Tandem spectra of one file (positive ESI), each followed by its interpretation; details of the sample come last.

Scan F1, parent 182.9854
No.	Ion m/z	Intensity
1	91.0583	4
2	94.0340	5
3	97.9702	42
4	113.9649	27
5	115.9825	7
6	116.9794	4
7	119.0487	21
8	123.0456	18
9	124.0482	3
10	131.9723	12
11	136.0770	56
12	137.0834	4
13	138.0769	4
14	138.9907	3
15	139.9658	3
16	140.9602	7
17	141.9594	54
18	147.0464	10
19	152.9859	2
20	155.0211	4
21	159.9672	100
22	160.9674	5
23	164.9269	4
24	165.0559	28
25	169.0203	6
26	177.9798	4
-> Likely inorganic or metal-containing ion. Estimated probability 0.80. Eluted at 0.4 min.

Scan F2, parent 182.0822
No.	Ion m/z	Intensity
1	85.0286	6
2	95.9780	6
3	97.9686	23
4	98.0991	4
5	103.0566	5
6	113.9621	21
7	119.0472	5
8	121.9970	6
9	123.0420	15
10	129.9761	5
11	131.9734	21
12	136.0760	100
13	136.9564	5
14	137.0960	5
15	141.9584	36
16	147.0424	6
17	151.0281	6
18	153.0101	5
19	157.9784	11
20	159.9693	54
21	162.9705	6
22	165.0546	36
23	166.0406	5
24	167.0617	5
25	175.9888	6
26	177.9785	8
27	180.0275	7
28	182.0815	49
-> [M+H]+ of C9H11NO3: Tyrosine, NC(Cc1ccc(O)cc1)C(=O)O. Eluted at 0.4 min.

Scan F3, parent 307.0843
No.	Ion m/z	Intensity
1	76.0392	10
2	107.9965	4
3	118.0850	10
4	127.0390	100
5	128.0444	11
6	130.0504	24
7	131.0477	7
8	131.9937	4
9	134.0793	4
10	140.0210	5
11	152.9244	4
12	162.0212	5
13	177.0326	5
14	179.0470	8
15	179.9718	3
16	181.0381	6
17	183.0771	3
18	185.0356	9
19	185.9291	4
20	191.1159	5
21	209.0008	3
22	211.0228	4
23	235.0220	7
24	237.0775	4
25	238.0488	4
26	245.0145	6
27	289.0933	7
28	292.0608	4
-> Small ions: 127.0390 C6H7O3+, 76.0392 C2H6NO2+. Eluted at 0.5 min.

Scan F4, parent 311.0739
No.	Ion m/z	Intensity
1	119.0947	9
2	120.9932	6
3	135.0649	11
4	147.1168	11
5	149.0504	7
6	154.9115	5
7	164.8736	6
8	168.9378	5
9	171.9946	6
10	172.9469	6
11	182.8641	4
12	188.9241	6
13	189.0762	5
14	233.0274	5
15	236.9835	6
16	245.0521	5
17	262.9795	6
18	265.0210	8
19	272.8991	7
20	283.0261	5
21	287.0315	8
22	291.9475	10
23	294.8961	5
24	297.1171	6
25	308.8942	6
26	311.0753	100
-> Best ion formula, uncertain: C12H16NaO8+. Eluted at 0.5 min.

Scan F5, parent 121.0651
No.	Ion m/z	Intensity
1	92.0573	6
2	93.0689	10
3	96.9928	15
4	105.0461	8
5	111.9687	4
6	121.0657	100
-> Best ion formula, uncertain: C8H9O+. Eluted at 0.5 min.

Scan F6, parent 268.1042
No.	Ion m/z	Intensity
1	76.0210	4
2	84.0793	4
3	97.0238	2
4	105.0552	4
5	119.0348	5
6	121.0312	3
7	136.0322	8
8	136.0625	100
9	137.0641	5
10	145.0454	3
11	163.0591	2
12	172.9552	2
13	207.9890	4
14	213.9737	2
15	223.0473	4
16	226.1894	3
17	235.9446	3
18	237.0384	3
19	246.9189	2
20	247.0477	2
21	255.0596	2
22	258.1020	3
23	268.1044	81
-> Likely formula C10H13N5O4 ([M+H]+, ion C10H14N5O4+). This scan alone may not settle the call. Estimated probability 0.87. Eluted at 0.5 min.
Peak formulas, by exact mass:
  268.1044 precursor
  136.0625 C5H6N5+
Structure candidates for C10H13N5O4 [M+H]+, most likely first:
  Adenosine, Nc1ncnc2c1ncn2C1OC(CO)C(O)C1O 0.14
  2-(hydroxymethyl)-5-(2-imino-1H-purin-9-yl)oxolane-3,4-diol, N=c1nc2c(c[nH]1)ncn2C1OC(CO)C(O)C1O 0.05
  2-(6-aminopurin-9-yl)-5-(hydroxymethyl)oxolane-2,3-diol, Nc1ncnc2c1ncn2C1(O)OC(CO)CC1O 0.03
  other 0.78

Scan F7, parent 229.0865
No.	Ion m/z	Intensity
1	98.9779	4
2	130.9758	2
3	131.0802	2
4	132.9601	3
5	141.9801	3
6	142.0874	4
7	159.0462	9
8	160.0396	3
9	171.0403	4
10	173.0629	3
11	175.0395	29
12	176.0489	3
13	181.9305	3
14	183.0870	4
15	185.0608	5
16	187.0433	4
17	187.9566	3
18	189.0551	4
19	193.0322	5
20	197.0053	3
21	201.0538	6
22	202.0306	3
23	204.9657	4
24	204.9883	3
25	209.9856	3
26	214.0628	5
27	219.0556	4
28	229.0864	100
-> The ion is C14H13O3+. Eluted at 0.5 min.

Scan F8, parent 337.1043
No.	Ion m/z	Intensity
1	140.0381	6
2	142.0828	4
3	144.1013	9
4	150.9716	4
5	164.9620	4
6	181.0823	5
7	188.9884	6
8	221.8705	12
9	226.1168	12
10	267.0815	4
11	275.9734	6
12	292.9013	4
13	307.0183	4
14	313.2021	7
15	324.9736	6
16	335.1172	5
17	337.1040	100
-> Best ion formula, uncertain: C18H18NaO5+. This ion alone may not settle the call. Eluted at 0.6 min.

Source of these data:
Sample origin: Citrus sinensis
Instrument: maXis 4G
Study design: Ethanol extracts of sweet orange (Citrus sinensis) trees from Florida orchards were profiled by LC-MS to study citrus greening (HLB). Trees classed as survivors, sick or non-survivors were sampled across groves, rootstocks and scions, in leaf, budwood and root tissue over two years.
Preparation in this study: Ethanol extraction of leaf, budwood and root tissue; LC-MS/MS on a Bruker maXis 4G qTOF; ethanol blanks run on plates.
Extract: ethanol
Disease rating: 2
Material: Budwood
Strain: Ruby Red scion
Genotype: rootstock 897 (Cleo x Flying Dragon Trifoliate)
Setting: orchard grove
Health: Survivor
Study: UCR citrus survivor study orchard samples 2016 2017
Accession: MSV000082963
